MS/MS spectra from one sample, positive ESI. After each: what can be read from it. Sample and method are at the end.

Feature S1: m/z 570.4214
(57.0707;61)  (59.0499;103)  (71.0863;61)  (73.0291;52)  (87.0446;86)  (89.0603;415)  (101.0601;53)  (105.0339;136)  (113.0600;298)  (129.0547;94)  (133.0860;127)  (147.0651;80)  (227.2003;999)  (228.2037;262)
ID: Small ions: 113.0600 C6H9O2+, 101.0601 C5H9O2+, 89.0603 C4H9O2+, 87.0446 C4H7O2+, 73.0291 C3H5O2+, 71.0863 C5H11+, 59.0499 C3H7O+, 57.0707 C4H9+. Possible markers: 89.0603 (polyethylene glycol unit). No confident formula. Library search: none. Elutes at 1228 s.

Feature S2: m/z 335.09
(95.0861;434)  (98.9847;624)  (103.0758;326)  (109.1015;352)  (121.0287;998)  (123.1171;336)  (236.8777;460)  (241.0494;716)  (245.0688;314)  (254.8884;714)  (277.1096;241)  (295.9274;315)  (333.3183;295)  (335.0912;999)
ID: Small ions: 123.1171 C9H15+, 109.1015 C8H13+, 103.0758 C5H11O2+, 95.0861 C7H11+. No confident formula. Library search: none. Elutes at 1228 s.

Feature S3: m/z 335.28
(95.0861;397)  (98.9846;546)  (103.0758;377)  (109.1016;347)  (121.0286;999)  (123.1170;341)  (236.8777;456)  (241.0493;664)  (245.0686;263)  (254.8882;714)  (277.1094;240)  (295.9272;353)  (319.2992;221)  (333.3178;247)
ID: Small ions: 123.1170 C9H15+, 109.1016 C8H13+, 103.0758 C5H11O2+, 95.0861 C7H11+. No confident formula. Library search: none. Elutes at 1228 s.

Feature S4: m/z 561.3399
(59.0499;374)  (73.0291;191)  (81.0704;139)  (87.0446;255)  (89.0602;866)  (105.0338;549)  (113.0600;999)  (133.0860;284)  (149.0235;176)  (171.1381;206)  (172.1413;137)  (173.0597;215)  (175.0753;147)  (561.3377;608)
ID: Small ions: 113.0600 C6H9O2+, 89.0602 C4H9O2+, 87.0446 C4H7O2+, 81.0704 C6H9+, 73.0291 C3H5O2+, 59.0499 C3H7O+. Possible markers: 89.0602 (polyethylene glycol unit). No confident formula. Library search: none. Elutes at 1229 s.

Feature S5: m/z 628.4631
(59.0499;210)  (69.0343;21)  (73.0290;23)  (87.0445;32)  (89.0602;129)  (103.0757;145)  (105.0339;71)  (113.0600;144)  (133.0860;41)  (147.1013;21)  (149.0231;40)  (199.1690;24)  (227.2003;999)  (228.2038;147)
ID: Small ions: 113.0600 C6H9O2+, 103.0757 C5H11O2+, 89.0602 C4H9O2+, 59.0499 C3H7O+. No confident formula. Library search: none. Elutes at 1229 s.

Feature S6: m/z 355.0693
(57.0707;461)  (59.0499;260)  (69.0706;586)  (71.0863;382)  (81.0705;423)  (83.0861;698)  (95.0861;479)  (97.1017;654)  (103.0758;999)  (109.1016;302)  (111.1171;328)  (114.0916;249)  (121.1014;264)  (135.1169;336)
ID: Small ions: 135.1169 C10H15+, 121.1014 C9H13+, 114.0916 C6H12NO+, 111.1171 C8H15+, 109.1016 C8H13+, 103.0758 C5H11O2+, 97.1017 C7H13+, 95.0861 C7H11+, 83.0861 C6H11+, 81.0705 C6H9+, 71.0863 C5H11+, 69.0706 C5H9+, 59.0499 C3H7O+, 57.0707 C4H9+. No confident formula. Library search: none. Elutes at 1229 s.

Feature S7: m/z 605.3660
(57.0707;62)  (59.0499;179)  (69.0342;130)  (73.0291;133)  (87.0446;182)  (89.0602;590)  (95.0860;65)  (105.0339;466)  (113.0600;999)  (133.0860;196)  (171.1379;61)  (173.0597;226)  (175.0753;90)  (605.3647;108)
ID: Small ions: 113.0600 C6H9O2+, 95.0860 C7H11+, 89.0602 C4H9O2+, 87.0446 C4H7O2+, 73.0291 C3H5O2+, 69.0342 C4H5O+, 59.0499 C3H7O+, 57.0707 C4H9+. Possible markers: 89.0602 (polyethylene glycol unit). No confident formula. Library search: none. Elutes at 1229 s.

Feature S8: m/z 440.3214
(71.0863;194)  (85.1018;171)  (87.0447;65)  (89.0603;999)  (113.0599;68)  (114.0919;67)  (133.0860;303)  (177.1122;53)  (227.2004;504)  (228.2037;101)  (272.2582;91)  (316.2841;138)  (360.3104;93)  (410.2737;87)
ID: Small ions: 114.0919 C6H12NO+, 113.0599 C6H9O2+, 89.0603 C4H9O2+, 87.0447 C4H7O2+, 85.1018 C6H13+, 71.0863 C5H11+. Possible markers: 89.0603 (polyethylene glycol unit). No confident formula. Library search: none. Elutes at 1230 s.

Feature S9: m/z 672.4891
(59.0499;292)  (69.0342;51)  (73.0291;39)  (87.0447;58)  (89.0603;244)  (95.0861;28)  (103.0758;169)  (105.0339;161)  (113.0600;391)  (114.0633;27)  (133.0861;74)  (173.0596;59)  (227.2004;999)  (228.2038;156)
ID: Small ions: 133.0861 C6H13O3+, 113.0600 C6H9O2+, 103.0758 C5H11O2+, 89.0603 C4H9O2+, 87.0447 C4H7O2+, 69.0342 C4H5O+, 59.0499 C3H7O+. Possible markers: 89.0603 (polyethylene glycol unit). No confident formula. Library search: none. Elutes at 1230 s.

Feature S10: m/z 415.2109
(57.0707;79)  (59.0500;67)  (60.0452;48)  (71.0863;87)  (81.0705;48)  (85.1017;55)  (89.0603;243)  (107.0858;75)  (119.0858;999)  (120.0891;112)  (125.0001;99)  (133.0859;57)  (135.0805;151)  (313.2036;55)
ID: Small ions: 119.0858 C9H11+, 107.0858 C8H11+, 89.0603 C4H9O2+, 85.1017 C6H13+, 71.0863 C5H11+, 59.0500 C3H7O+, 57.0707 C4H9+. Possible markers: 89.0603 (polyethylene glycol unit). No confident formula. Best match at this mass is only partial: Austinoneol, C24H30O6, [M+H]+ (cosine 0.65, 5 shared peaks). Elutes at 1230 s.

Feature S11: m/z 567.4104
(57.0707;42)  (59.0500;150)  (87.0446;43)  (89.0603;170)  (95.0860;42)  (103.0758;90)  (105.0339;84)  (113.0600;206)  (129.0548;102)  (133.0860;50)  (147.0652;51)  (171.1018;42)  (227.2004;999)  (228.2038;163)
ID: Small ions: 129.0548 C6H9O3+, 113.0600 C6H9O2+, 103.0758 C5H11O2+, 89.0603 C4H9O2+, 59.0500 C3H7O+. Possible markers: 89.0603 (polyethylene glycol unit). No confident formula. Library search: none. Elutes at 1230 s.

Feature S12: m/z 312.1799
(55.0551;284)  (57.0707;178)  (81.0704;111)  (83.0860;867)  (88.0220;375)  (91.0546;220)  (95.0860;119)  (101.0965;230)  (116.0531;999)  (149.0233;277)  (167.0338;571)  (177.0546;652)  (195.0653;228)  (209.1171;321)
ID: Small ions: 101.0965 C6H13O+, 95.0860 C7H11+, 91.0546 C7H7+, 83.0860 C6H11+, 81.0704 C6H9+, 57.0707 C4H9+, 55.0551 C4H7+. Possible markers: 91.0546 (benzyl or tropylium). No confident formula. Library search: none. Elutes at 1230 s.

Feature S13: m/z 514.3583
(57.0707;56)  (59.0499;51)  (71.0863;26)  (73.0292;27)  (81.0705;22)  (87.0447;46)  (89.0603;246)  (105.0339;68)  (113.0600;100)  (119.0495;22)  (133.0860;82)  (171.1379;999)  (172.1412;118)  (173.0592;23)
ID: Small ions: 113.0600 C6H9O2+, 89.0603 C4H9O2+, 59.0499 C3H7O+, 57.0707 C4H9+. Possible markers: 89.0603 (polyethylene glycol unit). No confident formula. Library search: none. Elutes at 1230 s.

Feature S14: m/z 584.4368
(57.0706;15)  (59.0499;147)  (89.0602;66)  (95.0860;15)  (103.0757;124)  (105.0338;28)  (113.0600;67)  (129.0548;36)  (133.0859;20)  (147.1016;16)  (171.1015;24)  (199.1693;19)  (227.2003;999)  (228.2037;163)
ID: Small ions: 113.0600 C6H9O2+, 103.0757 C5H11O2+, 89.0602 C4H9O2+, 59.0499 C3H7O+. No confident formula. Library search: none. Elutes at 1231 s.

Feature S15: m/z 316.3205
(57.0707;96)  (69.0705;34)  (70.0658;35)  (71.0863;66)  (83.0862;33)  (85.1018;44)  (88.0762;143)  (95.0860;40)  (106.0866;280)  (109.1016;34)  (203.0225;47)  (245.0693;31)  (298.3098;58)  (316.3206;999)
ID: Small ions: 109.1016 C8H13+, 106.0866 C4H12NO2+, 95.0860 C7H11+, 88.0762 C4H10NO+, 85.1018 C6H13+, 83.0862 C6H11+, 71.0863 C5H11+, 70.0658 C4H8N+, 69.0705 C5H9+, 57.0707 C4H9+. No confident formula. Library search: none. Elutes at 1231 s.

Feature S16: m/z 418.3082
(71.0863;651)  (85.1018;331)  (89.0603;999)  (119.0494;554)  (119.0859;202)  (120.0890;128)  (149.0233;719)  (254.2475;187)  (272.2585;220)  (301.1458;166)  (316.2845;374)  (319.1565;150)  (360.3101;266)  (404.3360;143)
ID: Small ions: 119.0859 C9H11+, 89.0603 C4H9O2+, 85.1018 C6H13+, 71.0863 C5H11+. Possible markers: 89.0603 (polyethylene glycol unit). No confident formula. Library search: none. Elutes at 1231 s.

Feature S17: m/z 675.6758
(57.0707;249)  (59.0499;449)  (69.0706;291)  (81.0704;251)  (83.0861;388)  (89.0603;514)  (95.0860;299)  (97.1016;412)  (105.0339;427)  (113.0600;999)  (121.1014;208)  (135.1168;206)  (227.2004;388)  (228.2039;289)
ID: Small ions: 135.1168 C10H15+, 121.1014 C9H13+, 113.0600 C6H9O2+, 97.1016 C7H13+, 95.0860 C7H11+, 89.0603 C4H9O2+, 83.0861 C6H11+, 81.0704 C6H9+, 69.0706 C5H9+, 59.0499 C3H7O+, 57.0707 C4H9+. Possible markers: 89.0603 (polyethylene glycol unit). No confident formula. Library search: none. Elutes at 1231 s.

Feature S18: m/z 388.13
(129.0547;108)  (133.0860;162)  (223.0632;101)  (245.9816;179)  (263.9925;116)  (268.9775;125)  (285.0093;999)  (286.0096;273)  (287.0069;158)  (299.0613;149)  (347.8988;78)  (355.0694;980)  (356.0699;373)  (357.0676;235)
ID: Reads as siloxane background ion. Elutes at 1231 s.

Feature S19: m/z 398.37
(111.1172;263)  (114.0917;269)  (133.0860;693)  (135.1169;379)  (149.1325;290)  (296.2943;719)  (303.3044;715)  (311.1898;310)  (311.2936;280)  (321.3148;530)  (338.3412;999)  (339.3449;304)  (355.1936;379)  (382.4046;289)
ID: Small ions: 149.1325 C11H17+, 135.1169 C10H15+, 114.0917 C6H12NO+, 111.1172 C8H15+. No confident formula. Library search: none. Elutes at 1231 s.

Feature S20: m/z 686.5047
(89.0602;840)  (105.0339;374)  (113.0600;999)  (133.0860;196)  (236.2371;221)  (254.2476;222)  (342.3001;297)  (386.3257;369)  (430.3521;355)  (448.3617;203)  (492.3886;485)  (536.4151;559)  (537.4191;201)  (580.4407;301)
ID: Small ions: 113.0600 C6H9O2+, 89.0602 C4H9O2+. Possible markers: 89.0602 (polyethylene glycol unit). No confident formula. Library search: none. Elutes at 1232 s.

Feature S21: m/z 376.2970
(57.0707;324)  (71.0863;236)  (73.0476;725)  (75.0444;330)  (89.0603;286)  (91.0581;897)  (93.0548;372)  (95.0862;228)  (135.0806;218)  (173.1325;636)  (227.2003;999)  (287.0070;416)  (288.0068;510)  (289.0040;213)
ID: Small ions: 173.1325 C13H17+, 135.0806 C9H11O+, 95.0862 C7H11+, 93.0548 C3H9O3+, 89.0603 C4H9O2+, 75.0444 C3H7O2+, 71.0863 C5H11+, 57.0707 C4H9+. Possible markers: 89.0603 (polyethylene glycol unit). No confident formula. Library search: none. Elutes at 1232 s.

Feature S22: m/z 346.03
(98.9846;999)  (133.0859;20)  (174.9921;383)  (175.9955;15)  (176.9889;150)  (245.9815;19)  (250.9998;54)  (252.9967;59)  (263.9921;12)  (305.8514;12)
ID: No confident formula. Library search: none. Elutes at 1232 s.

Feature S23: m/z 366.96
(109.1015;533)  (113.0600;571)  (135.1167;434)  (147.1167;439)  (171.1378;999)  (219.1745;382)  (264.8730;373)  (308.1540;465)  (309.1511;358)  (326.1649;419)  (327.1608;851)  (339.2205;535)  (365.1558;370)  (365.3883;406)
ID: Small ions: 113.0600 C6H9O2+, 109.1015 C8H13+. No confident formula. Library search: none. Elutes at 1232 s.

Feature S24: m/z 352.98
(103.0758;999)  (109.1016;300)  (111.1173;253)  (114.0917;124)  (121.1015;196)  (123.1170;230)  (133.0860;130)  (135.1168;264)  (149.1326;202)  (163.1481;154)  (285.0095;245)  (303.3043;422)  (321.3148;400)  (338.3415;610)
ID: Small ions: 149.1326 C11H17+, 135.1168 C10H15+, 123.1170 C9H15+, 121.1015 C9H13+, 114.0917 C6H12NO+, 111.1173 C8H15+, 109.1016 C8H13+, 103.0758 C5H11O2+. No confident formula. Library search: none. Elutes at 1233 s.

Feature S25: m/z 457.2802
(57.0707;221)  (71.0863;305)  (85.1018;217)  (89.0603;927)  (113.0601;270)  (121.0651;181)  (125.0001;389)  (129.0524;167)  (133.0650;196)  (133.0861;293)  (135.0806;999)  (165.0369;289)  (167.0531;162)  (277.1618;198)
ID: Small ions: 133.0861 C6H13O3+, 121.0651 C8H9O+, 113.0601 C6H9O2+, 89.0603 C4H9O2+, 85.1018 C6H13+, 71.0863 C5H11+, 57.0707 C4H9+. Possible markers: 133.0861 (polyethylene glycol unit), 89.0603 (polyethylene glycol unit). No confident formula. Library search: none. Elutes at 1233 s.

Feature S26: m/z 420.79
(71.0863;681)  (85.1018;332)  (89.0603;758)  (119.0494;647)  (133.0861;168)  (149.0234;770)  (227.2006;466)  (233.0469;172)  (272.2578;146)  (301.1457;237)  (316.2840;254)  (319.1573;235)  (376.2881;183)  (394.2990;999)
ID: Small ions: 89.0603 C4H9O2+, 85.1018 C6H13+, 71.0863 C5H11+. Possible markers: 89.0603 (polyethylene glycol unit). No confident formula. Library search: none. Elutes at 1234 s.

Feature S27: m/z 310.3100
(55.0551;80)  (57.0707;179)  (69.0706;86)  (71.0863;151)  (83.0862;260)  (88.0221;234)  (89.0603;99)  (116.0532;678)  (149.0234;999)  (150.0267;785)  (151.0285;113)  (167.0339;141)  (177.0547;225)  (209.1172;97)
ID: Small ions: 89.0603 C4H9O2+, 83.0862 C6H11+, 71.0863 C5H11+, 69.0706 C5H9+. No confident formula. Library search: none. Elutes at 1234 s.

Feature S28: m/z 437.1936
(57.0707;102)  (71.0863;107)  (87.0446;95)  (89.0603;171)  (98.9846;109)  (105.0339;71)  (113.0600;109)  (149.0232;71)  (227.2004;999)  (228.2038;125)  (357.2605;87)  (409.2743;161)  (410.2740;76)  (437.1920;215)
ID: Small ions: 113.0600 C6H9O2+, 89.0603 C4H9O2+, 87.0446 C4H7O2+, 71.0863 C5H11+, 57.0707 C4H9+. Possible markers: 89.0603 (polyethylene glycol unit). No confident formula. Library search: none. Elutes at 1235 s.

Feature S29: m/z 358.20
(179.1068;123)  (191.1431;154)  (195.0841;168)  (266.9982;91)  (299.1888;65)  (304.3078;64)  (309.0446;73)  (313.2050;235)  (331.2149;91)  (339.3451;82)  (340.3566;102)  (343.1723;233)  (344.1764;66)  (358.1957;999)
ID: No confident formula. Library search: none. Elutes at 1235 s.

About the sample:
Species: Theonella swinhoei
Instrument: Q Exactive
Preparation in this study: Sponge extracts analysed by LC-MS on a Q Exactive; extraction phases and collision energy settings varied between runs.
Study: Theonella swinhoei (white chemotype)
Repository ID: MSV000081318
